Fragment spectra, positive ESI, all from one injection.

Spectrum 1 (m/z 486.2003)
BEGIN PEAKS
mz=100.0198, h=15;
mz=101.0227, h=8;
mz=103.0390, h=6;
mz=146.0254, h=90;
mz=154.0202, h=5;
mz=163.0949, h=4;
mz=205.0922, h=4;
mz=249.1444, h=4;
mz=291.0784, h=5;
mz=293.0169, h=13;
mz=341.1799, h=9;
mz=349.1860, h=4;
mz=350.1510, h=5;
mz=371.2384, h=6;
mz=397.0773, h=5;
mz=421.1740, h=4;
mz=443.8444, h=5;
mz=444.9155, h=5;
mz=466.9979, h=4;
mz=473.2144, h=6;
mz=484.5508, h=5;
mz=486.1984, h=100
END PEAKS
Small ions: 103.0390 C4H7O3+, 101.0227 C4H5O3+. RT 2.5 min.

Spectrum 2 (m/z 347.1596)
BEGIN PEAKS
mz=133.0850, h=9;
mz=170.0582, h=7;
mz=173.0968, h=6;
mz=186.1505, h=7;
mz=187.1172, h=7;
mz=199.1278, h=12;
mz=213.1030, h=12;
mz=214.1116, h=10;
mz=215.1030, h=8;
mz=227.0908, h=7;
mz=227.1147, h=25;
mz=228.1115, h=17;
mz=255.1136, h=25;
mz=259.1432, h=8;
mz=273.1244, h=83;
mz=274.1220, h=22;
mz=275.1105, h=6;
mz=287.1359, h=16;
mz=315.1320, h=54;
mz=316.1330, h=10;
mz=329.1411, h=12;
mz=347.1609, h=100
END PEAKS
Mass differences fit CH4O to 315.1320. RT 2.7 min.

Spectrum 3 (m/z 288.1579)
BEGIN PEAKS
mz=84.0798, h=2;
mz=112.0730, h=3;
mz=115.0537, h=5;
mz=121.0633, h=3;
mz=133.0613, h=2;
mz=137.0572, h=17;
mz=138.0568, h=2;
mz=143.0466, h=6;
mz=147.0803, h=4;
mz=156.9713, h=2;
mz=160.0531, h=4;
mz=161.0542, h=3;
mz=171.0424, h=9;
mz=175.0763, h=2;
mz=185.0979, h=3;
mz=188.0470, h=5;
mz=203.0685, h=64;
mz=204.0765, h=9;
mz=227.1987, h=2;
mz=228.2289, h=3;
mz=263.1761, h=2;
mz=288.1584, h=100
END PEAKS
Composition C17H22NO3+; not identified further. A better scan would help confirm this. RT 4.3 min.

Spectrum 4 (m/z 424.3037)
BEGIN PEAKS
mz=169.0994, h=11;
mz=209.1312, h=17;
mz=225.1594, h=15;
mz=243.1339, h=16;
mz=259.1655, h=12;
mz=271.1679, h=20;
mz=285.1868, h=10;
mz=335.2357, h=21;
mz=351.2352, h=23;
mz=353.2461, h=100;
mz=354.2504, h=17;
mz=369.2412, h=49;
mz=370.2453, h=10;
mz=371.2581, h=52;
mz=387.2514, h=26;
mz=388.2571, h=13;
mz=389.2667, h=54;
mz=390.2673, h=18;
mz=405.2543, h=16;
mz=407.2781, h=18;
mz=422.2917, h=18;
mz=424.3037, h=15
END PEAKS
[M+NH4]+ of C24H38O5; a weak lead is 7-Ketodeoxycholic acid, CC(CCC(=O)O)C1CCC2C3C(=O)CC4CC(O)CCC4(C)C3CC(O)C12C or something close to it. RT 4.4 min.

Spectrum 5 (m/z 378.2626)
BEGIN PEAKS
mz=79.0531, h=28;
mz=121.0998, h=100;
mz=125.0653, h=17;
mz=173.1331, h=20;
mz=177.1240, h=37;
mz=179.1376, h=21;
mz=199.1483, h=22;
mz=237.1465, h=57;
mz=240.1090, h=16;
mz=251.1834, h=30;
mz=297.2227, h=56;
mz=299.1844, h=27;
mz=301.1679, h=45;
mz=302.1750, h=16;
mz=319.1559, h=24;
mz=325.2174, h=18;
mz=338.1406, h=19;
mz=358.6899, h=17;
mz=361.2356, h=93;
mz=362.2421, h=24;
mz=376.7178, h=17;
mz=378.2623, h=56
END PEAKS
Best ion formula, uncertain: C22H36NO4+. Much of the strong signal is not assigned to this ion. RT 4.6 min.

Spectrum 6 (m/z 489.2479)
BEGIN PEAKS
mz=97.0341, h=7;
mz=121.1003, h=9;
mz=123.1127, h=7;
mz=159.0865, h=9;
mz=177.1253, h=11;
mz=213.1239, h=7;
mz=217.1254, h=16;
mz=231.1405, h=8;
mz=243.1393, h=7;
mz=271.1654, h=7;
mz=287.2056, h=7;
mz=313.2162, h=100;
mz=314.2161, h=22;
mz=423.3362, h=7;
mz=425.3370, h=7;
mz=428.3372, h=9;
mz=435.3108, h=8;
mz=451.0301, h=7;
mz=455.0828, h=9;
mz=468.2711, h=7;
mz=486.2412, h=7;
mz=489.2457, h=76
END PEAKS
Best ion formula, uncertain: C27H37O8+. Estimated probability 0.62. RT 4.9 min.
Peak formulas, by exact mass: 121.1003 C9H13+ | 313.2162 C21H29O2+ | 489.2457 precursor

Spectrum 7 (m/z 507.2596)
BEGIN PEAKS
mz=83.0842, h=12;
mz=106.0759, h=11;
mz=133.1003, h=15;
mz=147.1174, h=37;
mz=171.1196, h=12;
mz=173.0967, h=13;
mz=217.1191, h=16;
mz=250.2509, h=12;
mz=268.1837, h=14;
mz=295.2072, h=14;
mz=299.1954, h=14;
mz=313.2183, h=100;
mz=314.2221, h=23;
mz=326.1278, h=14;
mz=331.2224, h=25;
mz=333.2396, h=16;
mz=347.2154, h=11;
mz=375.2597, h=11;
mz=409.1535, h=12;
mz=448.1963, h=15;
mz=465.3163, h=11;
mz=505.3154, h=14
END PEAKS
Small ions: 147.1174 C11H15+, 133.1003 C10H13+. RT 5.1 min.

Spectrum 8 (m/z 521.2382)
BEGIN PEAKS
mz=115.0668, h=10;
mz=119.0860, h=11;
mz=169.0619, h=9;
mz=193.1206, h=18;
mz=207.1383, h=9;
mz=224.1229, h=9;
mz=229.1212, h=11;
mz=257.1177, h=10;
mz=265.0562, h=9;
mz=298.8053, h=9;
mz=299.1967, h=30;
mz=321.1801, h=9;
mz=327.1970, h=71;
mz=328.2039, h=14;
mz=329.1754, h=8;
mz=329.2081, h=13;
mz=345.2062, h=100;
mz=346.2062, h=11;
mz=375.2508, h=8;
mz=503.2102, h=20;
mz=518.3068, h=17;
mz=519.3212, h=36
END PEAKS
Ion C27H37O10+, likely [M+H]+ of C27H36O10; structure open. RT 5.2 min.

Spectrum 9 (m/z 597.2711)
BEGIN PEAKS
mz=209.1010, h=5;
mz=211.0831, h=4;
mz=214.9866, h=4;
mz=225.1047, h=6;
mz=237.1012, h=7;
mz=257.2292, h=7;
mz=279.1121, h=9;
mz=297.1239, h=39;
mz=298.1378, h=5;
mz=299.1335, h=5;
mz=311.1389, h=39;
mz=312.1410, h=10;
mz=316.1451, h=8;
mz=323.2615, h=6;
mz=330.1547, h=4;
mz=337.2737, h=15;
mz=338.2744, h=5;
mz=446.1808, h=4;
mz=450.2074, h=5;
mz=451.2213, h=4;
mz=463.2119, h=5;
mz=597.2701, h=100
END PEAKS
Ion C34H37N4O6+, likely [M+H]+ of C34H36N4O6; structure open. Likely class: Tetrapyrroles and derivatives. A better scan would help confirm this. Estimated probability 0.80. RT 5.2 min.
Peak formulas, by exact mass: 209.1010 C8H17O6+ | 211.0831 C8H11N4O3+ | 237.1012 C15H13N2O+ | 279.1121 C17H15N2O2+ | 297.1239 C17H17N2O3+ | 298.1378 C13H20N3O5+ | 299.1335 C12H19N4O5+ | 311.1389 C18H19N2O3+ | 450.2074 C30H28NO3+ | 451.2213 C26H31N2O5+ | 597.2701 precursor

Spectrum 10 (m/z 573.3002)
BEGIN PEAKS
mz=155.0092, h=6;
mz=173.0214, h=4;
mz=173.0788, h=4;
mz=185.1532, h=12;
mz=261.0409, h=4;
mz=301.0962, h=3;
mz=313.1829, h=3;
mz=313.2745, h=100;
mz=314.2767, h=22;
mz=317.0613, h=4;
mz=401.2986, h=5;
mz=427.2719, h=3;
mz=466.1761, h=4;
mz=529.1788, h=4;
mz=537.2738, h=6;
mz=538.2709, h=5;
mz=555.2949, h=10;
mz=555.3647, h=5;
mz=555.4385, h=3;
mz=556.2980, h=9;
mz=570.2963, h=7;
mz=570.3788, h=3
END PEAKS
Tentatively the lipid LPI 16:0 (C25H49O12P, [M+H]+). A better scan would help confirm this. Estimated probability 0.60. RT 5.3 min.
Peak formulas, by exact mass: 155.0092 C3H8O5P+ | 185.1532 C11H21O2+ | 313.2745 C19H37O3+ | 317.0613 C9H18O10P+ | 555.2949 C25H48O11P+ loss of H2O

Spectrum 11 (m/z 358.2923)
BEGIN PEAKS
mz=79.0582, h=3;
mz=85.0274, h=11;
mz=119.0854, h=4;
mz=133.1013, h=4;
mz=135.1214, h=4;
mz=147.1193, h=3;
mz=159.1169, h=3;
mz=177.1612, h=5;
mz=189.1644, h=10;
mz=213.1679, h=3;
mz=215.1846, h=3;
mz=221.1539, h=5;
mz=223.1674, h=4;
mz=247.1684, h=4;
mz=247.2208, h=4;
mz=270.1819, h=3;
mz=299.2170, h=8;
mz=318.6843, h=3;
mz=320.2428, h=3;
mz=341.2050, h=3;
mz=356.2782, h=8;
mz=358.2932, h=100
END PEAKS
Mass differences fit C3H9N to 299.2170. Small ions: 133.1013 C10H13+, 119.0854 C9H11+, 85.0274 C4H5O2+. RT 5.4 min.

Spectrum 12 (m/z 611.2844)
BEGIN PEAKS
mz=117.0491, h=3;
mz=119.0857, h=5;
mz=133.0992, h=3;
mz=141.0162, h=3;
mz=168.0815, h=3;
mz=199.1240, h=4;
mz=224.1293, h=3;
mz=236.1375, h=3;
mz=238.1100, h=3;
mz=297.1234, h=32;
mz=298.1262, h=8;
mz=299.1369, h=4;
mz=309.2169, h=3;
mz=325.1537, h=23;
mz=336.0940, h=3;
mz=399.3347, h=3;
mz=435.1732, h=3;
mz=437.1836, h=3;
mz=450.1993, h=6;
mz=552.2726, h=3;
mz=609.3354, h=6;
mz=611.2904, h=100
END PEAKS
Small ions: 168.0815 C12H10N+, 119.0857 C9H11+. RT 5.5 min.

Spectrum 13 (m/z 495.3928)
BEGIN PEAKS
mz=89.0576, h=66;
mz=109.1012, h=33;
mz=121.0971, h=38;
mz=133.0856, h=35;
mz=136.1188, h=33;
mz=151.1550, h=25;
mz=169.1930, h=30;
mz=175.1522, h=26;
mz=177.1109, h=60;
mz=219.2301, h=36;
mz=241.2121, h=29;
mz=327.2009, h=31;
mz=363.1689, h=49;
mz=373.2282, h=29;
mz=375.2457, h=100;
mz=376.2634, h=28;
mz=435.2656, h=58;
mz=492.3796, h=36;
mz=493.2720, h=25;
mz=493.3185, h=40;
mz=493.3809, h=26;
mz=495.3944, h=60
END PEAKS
Small ions: 109.1012 C8H13+. RT 6.6 min.

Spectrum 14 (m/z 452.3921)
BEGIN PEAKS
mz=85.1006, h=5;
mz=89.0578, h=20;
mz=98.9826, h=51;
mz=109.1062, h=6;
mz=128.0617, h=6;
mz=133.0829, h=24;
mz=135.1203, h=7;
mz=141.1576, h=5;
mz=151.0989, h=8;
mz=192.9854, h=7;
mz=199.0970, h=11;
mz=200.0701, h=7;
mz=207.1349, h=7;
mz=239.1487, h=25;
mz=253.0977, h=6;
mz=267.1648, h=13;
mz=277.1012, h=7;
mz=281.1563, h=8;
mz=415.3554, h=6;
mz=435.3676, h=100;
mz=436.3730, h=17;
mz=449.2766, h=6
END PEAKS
Best ion formula, uncertain: C24H54NO6+. A better scan would help confirm this. RT 7.3 min.

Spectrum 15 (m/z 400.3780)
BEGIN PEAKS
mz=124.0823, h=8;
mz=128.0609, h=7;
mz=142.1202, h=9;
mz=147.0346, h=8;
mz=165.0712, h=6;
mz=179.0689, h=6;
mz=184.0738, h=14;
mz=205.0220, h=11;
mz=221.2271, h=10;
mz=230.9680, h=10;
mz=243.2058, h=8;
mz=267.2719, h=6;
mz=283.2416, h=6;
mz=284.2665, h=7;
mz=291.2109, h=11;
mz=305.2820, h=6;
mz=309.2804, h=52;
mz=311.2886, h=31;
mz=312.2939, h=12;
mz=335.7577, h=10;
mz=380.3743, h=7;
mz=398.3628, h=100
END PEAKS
Best ion formula, uncertain: C24H50NO3+. RT 7.5 min.

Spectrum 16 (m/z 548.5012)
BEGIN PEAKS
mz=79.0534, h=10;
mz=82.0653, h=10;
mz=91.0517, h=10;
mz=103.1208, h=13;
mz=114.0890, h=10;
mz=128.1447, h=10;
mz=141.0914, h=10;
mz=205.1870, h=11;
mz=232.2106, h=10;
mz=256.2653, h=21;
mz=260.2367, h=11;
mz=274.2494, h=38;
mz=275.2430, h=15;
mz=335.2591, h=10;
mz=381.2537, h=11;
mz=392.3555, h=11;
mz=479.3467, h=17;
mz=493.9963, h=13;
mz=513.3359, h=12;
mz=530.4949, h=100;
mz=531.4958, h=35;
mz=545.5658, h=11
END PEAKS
Best ion formula, uncertain: C35H66NO3+. A better scan would help confirm this. RT 9.4 min.

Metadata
Sample origin: Homo sapiens
Instrument: maXis impact HD
Sample: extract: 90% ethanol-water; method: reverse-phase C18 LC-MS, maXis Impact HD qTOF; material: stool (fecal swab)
Data set: American Gut Phase 1 - Metabolomics
